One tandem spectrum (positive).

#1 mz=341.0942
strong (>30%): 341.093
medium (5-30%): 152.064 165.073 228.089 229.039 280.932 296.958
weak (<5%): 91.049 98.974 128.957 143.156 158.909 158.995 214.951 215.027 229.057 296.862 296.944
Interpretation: Tentative composition C19H18O4P+. A better scan would help confirm this. Eluted at 9 s.

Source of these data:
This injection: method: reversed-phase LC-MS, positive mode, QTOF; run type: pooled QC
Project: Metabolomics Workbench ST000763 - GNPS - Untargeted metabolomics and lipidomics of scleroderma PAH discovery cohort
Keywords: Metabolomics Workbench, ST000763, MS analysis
